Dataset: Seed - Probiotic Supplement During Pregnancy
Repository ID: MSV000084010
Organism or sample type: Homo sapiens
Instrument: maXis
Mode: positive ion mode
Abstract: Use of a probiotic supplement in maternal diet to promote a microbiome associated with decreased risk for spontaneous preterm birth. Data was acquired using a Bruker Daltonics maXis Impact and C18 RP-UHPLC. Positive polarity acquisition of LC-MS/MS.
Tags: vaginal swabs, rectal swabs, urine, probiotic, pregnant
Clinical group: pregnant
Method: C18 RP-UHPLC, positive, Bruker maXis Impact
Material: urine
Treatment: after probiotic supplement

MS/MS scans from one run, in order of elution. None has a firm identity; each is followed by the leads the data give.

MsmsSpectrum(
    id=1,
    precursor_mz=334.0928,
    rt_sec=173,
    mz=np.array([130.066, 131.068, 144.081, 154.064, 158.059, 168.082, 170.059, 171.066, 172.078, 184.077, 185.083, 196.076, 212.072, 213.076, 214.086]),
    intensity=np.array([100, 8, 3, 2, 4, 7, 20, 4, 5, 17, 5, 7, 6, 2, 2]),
    ion=["C9H8N+", "", "", "", "", "C12H10N+", "", "", "", "C12H10NO+", "", "C13H10NO+", "C13H10NO2+", "", ""]
)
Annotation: Best ion formula, uncertain: C16H16NO7+. Estimated probability 0.82.

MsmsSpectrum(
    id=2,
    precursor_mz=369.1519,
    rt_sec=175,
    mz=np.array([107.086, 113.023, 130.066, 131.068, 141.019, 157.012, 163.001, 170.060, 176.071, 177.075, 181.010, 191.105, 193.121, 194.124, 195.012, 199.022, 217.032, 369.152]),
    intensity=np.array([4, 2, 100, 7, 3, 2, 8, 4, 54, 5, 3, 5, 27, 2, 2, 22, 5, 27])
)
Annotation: Composition C16H26NaO8+; not identified further. This scan alone may not settle the call. Some main peaks are unassigned, so the spectrum may be mixed.

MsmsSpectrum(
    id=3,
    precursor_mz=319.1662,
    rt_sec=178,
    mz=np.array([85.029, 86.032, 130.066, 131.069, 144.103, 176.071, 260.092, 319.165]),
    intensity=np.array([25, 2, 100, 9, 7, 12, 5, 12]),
    ion=["C4H5O2+", "", "C9H8N+", "", "C7H14NO2+", "C10H10NO2+", "C14H14NO4+ loss of C3H9N", "precursor"]
)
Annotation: Tentatively C[N+](C)(C)CC(CC(=O)[O-])OC(=O)Cc1c[nH]c2ccccc12 (C17H22N2O4, [M+H]+). Estimated probability 0.64.
Ranked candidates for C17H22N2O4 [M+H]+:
  C[N+](C)(C)CC(CC(=O)[O-])OC(=O)Cc1c[nH]c2ccccc12 (0.64)
  not listed (0.36)

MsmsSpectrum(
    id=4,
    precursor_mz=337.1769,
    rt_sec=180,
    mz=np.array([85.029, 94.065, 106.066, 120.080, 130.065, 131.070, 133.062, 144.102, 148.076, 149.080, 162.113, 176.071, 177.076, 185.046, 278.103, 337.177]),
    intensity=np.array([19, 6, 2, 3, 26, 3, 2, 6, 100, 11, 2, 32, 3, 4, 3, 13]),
    ion=["C4H5O2+", "C6H8N+", "", "", "C9H8N+", "", "", "C7H14NO2+", "C9H10NO+", "", "", "C10H10NO2+", "", "C8H9O5+", "", "precursor"]
)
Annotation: Best ion formula, uncertain: C17H25N2O5+. Estimated probability 0.66.
Ranked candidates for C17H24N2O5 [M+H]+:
  C[N+](C)(C)CC(CC(=O)[O-])OC(=O)CCC(=O)Nc1ccccc1 (in silico) (0.14)
  not listed (0.86)

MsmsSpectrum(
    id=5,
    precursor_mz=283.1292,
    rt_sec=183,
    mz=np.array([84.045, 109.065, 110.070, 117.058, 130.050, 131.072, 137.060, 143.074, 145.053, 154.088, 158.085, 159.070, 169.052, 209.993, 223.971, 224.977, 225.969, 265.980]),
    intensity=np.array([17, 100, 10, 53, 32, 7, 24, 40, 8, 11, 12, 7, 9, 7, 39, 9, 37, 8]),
    ion=["C4H6NO+", "C7H9O+", "", "C8H7N+•", "C5H8NO3+", "", "C8H9O2+", "C10H9N+•", "", "", "C10H10N2+•", "", "", "", "", "", "", ""]
)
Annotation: Ion C13H19N2O5+, likely [M+H]+ of C13H18N2O5; structure open. This scan alone may not settle the call. Estimated probability 0.78.

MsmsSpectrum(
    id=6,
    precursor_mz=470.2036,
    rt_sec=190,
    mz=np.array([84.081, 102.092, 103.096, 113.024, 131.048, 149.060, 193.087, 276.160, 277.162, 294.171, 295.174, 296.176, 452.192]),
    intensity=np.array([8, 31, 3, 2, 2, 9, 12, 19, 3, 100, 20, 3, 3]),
    ion=["C5H10N+", "C5H12NO+", "", "", "", "C9H9O2+", "C11H13O3+", "C16H22NO3+", "", "C16H24NO4+", "", "", ""]
)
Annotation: Best ion formula, uncertain: C22H32NO10+. Estimated probability 0.66.

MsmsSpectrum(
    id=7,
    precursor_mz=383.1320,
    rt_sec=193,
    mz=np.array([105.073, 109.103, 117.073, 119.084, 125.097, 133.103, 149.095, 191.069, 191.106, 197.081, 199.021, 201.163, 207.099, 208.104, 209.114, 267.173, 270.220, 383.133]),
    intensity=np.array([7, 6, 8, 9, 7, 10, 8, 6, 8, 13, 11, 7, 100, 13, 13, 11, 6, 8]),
    ion=["", "", "", "", "C8H13O+", "", "C8H14NaO+", "C9H12NaO3+", "C12H15O2+", "C10H13O4+", "C6H8NaO6+", "", "C10H16NaO3+", "", "", "", "", "precursor"]
)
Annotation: Ion C16H24NaO9+, likely [M+Na]+ of C16H24O9; structure open. Estimated probability 0.82.
Ranked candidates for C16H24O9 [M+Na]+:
  CC(=CCO)CCC=C(C)C(=O)OC1OC(C(=O)O)C(O)C(O)C1O (in silico) (0.12)
  CC(=CC1C(C(=O)OC2OC(C(=O)O)C(O)C(O)C2O)C1(C)C)CO (0.06)
  not listed (0.82)

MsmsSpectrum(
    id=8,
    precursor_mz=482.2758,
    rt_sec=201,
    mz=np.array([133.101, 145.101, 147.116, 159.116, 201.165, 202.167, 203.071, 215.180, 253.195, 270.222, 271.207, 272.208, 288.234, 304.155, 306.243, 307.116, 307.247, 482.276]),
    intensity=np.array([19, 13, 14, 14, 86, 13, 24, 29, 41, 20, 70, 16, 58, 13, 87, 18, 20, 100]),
    ion=["C10H13+", "C11H13+", "C11H15+", "", "C15H21+", "", "C12H11O3+", "C16H23+", "C19H25+", "C19H28N+", "C19H27O+", "", "C19H30NO+", "C17H22NO4+", "C19H32NO2+", "", "", "precursor"]
)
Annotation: Ion C25H40NO8+, likely [M+H]+ of C25H39NO8; structure open. Estimated probability 0.90.

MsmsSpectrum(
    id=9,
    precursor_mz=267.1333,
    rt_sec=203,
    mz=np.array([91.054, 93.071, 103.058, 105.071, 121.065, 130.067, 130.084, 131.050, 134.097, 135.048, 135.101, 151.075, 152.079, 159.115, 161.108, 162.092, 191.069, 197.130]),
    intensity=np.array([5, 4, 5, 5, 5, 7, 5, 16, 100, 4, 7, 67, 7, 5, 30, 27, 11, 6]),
    ion=["C7H7+", "C7H9+", "", "C8H9+", "C8H9O+", "", "", "C9H7O+", "C9H12N+", "", "", "C9H11O2+", "", "", "C10H13N2+", "C10H12NO+", "", "C10H17N2O2+ loss of C3H2O2"]
)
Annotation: Best ion formula, uncertain: C13H19N2O4+. This scan alone may not settle the call. Estimated probability 0.69.
Ranked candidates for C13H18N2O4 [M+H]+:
  CC(=O)NC(CCCCn1cccc1C=O)C(=O)O (in silico) (0.12)
  not listed (0.88)

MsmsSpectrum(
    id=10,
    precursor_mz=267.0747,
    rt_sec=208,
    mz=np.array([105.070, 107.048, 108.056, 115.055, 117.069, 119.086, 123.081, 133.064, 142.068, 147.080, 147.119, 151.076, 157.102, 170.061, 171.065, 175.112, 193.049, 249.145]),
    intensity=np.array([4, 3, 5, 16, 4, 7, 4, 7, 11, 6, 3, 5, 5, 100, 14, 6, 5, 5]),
    ion=["C8H9+", "", "", "C9H7+", "", "C9H11+", "", "C9H9O+", "", "", "", "C9H11O2+", "", "C11H8NO+ loss of C2H4NNaO2", "", "", "", ""]
)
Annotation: Best ion formula, uncertain: C13H12N2NaO3+. Estimated probability 0.78.
Ranked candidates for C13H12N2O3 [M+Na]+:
  2-[3-(1H-indol-2-yl)prop-2-enoylamino]acetic acid, O=C(O)CNC(=O)C=Cc1cc2ccccc2[nH]1 (0.15)
  Indolyl-3-acryloylglycine, O=C(O)CNC(=O)C=Cc1c[nH]c2ccccc12 (0.05)
  not listed (0.80)

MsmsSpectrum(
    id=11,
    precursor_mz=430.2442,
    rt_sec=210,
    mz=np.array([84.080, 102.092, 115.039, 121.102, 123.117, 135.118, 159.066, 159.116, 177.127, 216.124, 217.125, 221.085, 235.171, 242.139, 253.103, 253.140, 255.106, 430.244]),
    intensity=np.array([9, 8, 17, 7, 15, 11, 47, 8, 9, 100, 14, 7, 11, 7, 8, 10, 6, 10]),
    ion=["", "C5H12NO+", "C5H7O3+ (*C(=O)CCC(=O)OC)", "C9H13+", "C9H15+", "C10H15+", "C7H11O4+ (*CCOC(=O)CCC(=O)OC)", "", "C12H17O+", "C10H18NO4+", "", "", "C15H23O2+", "C12H20NO4+", "", "", "", "precursor"]
)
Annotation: [M+H]+ of C21H35NO8, probably COC(=O)CCC(=O)OCCN1C(C)(C)CC(OC(=O)CCC(=O)OC)CC1(C)C. Estimated probability 0.74.
Ranked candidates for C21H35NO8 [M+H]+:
  COC(=O)CCC(=O)OCCN1C(C)(C)CC(OC(=O)CCC(=O)OC)CC1(C)C (0.74)
  not listed (0.26)

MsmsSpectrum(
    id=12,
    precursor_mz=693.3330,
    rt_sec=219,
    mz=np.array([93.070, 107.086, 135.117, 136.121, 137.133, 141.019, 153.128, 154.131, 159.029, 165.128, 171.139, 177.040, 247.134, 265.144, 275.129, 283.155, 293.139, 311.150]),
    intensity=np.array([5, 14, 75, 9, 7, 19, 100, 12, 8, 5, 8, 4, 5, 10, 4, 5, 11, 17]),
    ion=["C7H9+", "C8H11+", "C10H15+", "", "C10H17+", "C6H5O4+", "C10H17O+", "", "C6H7O5+", "C11H17O+", "C10H19O2+", "C6H9O6+", "C15H19O3+", "C15H21O4+", "", "C15H23O5+", "C16H21O5+", "C16H23O6+"]
)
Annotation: Best ion formula, uncertain: C32H53O16+. Estimated probability 0.80.

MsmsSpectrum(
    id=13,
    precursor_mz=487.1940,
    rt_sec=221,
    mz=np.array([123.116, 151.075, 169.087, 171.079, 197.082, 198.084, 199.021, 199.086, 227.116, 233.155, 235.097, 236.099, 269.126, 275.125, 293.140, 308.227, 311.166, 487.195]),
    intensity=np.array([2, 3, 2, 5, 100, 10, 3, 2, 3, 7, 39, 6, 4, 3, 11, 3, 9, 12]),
    ion=["", "", "", "C10H12NaO+", "C10H13O4+", "", "", "", "", "C15H21O2+", "C13H15O4+", "", "", "", "C16H21O5+", "", "C20H23O3+", "precursor"]
)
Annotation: [M+Na]+ of C24H32O9; probably 16-Glucuronide-estriol, CC12CCC3c4ccc(O)cc4CCC3C1CC(OC1OC(C(=O)O)C(O)C(O)C1O)C2O or a near isomer. Another ion of the same compound would help confirm this. Estimated probability 0.80.

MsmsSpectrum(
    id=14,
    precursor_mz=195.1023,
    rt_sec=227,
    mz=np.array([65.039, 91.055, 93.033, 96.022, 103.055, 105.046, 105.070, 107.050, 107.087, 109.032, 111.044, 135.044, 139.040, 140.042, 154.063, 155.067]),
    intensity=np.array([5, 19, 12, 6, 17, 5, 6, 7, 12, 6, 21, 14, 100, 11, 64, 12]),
    ion=["C5H5+", "C7H7+", "C6H5O+", "", "C8H7+ loss of C3H8O3", "", "C8H9+ loss of C3H6O3", "C7H7O+ loss of C4H8O2", "C8H11+ loss of C3H4O3", "", "C6H7O2+ loss of C5H8O", "C8H7O2+ loss of C3H8O", "C7H7O3+ loss of C4H8", "", "C8H10O3+•", ""]
)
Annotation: Composition C11H15O3+; not identified further. Estimated probability 1.00.

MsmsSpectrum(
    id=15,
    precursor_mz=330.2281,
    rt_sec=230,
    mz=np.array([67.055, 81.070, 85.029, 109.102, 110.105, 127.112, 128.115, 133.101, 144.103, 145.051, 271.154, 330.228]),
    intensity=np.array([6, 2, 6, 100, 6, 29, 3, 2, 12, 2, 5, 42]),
    ion=["C5H7+", "", "C4H5O2+", "C8H13+", "", "C8H15O+", "", "", "C7H14NO2+", "", "C14H23O5+ loss of C3H9N", "precursor"]
)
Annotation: Ion C17H32NO5+, likely [M+H]+ of C17H31NO5; structure open. Estimated probability 0.89.

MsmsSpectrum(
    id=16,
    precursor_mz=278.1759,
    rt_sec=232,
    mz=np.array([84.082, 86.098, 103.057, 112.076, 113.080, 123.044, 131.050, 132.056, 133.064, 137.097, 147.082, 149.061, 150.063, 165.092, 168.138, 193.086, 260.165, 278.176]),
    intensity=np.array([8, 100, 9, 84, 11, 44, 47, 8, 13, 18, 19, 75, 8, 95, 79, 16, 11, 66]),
    ion=["C5H10N+ tetrahydropyridinium (piperidine type)", "C5H12N+ (*N1CCCCC1)", "", "C6H10NO+ (*C(=O)N1CCCCC1)", "", "C7H7O2+ (*Cc1ccc(O)c(O)c1)", "C9H7O+", "", "C9H9O+", "C9H13O+", "", "C9H9O2+", "", "C10H13O2+ (*CCCCc1ccc(O)c(O)c1)", "C10H18NO+ (*CCCCC(=O)N1CCCCC1)", "C11H13O3+ (*C(=O)CCCCc1ccc(O)c(O)c1)", "C16H22NO2+ loss of H2O", "precursor"]
)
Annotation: [M+H]+ of C16H23NO3, probably O=C(CCCCc1ccc(O)c(O)c1)N1CCCCC1. Estimated probability 0.74.
Ranked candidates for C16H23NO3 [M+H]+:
  O=C(CCCCc1ccc(O)c(O)c1)N1CCCCC1 (0.74)
  not listed (0.26)

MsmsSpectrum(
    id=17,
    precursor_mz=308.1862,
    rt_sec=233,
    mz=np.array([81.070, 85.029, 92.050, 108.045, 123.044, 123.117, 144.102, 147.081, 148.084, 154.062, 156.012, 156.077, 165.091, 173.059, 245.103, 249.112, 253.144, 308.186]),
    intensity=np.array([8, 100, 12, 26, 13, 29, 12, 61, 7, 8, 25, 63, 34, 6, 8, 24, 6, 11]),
    ion=["C6H9+", "C4H5O2+", "C6H6N+", "C6H6NO+", "C7H7O2+", "C9H15+", "C7H14NO2+", "C10H11O+", "", "", "", "", "C10H13O2+", "", "", "C14H17O4+ loss of C3H9N", "C14H21O4+ loss of C3H5N", "precursor"]
)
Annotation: Tentatively the lipid CAR 10:4 (C17H25NO4, [M+H]+). This scan alone may not settle the call. Estimated probability 0.55.

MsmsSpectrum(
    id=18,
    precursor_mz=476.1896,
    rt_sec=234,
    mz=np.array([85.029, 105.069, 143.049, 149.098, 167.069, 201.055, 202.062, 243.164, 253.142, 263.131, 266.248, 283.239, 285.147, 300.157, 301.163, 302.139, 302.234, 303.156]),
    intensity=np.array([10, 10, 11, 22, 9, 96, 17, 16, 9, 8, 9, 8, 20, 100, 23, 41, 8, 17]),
    ion=["C4H5O2+", "", "C10H7O+", "", "C7H12NaO3+", "C12H9O3+", "", "C16H21NO+•", "C12H22NaO4+", "", "", "", "C16H22NaO3+", "C16H23NNaO3+", "", "C17H20NO4+", "", ""]
)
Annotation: Ion C22H31NNaO9+, likely [M+Na]+ of C22H31NO9; structure open. Another ion of the same compound would help confirm this. Estimated probability 0.82.

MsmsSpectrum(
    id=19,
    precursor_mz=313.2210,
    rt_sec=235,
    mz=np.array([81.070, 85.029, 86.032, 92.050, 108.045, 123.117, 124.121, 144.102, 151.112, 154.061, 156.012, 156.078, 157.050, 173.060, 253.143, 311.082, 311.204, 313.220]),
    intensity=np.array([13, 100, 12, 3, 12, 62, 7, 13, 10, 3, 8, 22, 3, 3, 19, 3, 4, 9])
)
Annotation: Best ion formula, uncertain: C17H30NO4+. The selected precursor is its M+1 isotope peak. Estimated probability 0.83.

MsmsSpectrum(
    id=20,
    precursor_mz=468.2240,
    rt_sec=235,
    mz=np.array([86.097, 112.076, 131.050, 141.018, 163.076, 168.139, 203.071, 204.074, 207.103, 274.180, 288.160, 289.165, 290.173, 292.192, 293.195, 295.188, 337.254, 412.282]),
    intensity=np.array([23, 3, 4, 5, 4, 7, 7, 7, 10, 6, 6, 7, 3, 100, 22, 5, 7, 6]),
    ion=["C5H12N+", "", "", "C6H5O4+", "", "C10H18NO+", "C12H11O3+", "", "C12H15O3+", "C17H24NO2+", "C17H22NO3+", "C14H25O6+", "", "C17H26NO3+", "", "", "", ""]
)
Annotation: Ion C23H34NO9+, likely [M+H]+ of C23H33NO9; structure open. Estimated probability 0.89.
Ranked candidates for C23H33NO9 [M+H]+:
  COc1cc(CCCCC(=O)N2CCCCC2)ccc1OC1OC(C(=O)O)C(O)C(O)C1O (in silico) (0.20)
  not listed (0.80)

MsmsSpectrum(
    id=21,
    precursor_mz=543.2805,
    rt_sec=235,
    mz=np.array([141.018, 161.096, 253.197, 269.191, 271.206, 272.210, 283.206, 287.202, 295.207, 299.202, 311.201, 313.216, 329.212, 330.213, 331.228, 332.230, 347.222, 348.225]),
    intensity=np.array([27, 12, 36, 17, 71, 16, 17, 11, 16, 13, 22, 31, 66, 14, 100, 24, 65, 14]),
    ion=["C6H5O4+", "C11H13O+", "C19H25+", "C19H25O+", "C19H27O+", "", "C20H27O+", "C19H27O2+", "C21H27O+", "C20H27O2+", "", "C21H29O2+", "C21H29O3+", "", "C21H31O3+", "", "C21H31O4+", ""]
)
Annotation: Ion C27H43O11+, likely [M+H]+ of C27H42O11; structure open. Estimated probability 0.75.
Ranked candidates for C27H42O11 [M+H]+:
  Cortolone-3-glucuronide, CC12CC(OC3OC(C(=O)O)C(O)C(O)C3O)CCC1CCC1C2C(=O)CC2(C)C1CCC2(O)C(O)CO (0.27)
  CC12CCC(O)CC1CCC1C2C(O)CC2(C)C1CCC2(O)C(=O)COC1OC(C(=O)O)C(O)C(O)C1O (0.10)
  CC12CCC(OC3OC(C(=O)O)C(O)C(O)C3O)CC1CCC1C2C(=O)CC2(C)C1CCC2(O)C(O)CO (0.09)
  CC12CCC(O)CC1CCC1C2C(=O)CC2(C)C1CCC2(OC(=O)C(O)C(O)C(O)C(O)CO)C(=O)CO (0.05)
  not listed (0.49)

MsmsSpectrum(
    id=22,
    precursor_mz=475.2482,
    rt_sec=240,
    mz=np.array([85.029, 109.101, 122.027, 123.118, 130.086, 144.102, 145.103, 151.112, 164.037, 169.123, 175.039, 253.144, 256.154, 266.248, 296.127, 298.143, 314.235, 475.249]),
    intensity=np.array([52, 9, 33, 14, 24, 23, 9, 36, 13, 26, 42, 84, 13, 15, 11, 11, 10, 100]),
    ion=["C4H5O2+", "C8H13+", "C3H8NO2S+", "C9H15+", "C6H12NO2+", "C7H14NO2+", "", "C10H15O+", "", "C10H17O2+", "C10H7O3+", "C14H21O4+", "C13H22NO4+", "C17H32NO+", "C15H20O6+•", "C15H22O6+•", "C17H32NO4+", "precursor"]
)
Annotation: Ion C22H39N2O7S+, likely [M+H]+ of C22H38N2O7S; structure open. Estimated probability 0.77.
Ranked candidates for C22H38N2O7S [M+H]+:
  CCCCCC=CC(CC(=O)OC(CC(=O)[O-])C[N+](C)(C)C)SCC(NC(C)=O)C(=O)O (in silico) (0.17)
  not listed (0.83)

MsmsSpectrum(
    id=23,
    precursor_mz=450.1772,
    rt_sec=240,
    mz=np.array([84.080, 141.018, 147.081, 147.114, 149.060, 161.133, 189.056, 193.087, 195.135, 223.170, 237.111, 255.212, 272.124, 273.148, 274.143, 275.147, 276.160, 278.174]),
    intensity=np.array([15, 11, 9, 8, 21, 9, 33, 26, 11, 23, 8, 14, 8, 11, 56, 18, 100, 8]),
    ion=["C5H10N+", "C6H5O4+", "C10H11O+", "", "C9H9O2+", "C12H17+", "C11H9O3+", "C11H13O3+", "", "C14H23O2+", "", "C19H27+", "", "C17H21O3+", "C16H20NO3+", "", "C16H22NO3+", ""]
)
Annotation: Best ion formula, uncertain: C22H28NO9+. Estimated probability 0.64.

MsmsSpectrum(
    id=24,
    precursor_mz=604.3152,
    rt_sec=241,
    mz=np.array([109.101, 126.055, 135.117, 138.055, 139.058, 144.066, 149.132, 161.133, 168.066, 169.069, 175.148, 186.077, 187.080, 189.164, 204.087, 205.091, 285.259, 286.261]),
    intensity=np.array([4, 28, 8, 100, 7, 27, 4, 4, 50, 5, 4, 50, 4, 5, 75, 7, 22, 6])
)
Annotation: Candidate ion formulas, none certain: C29H50NO10S+, score 0.53. If C29H50NO10S+: assigned ions: 285.259 C21H33+, 204.087 C8H14NO5+, 189.164 C14H21+, 186.077 C8H12NO4+, 168.066 C8H10NO3+, 161.133 C12H17+, 144.066 C6H10NO3+, 138.055 C7H8NO2+, 135.117 C10H15+, 126.055 C6H8NO2+.

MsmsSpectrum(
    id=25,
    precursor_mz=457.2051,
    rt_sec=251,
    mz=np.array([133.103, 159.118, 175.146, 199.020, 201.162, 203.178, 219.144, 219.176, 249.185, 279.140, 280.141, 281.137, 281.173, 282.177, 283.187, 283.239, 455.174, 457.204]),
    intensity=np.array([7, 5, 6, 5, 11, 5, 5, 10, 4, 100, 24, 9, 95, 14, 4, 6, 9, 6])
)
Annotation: Best ion formula, uncertain: C20H34NaO10+. Another ion of the same compound would help confirm this.
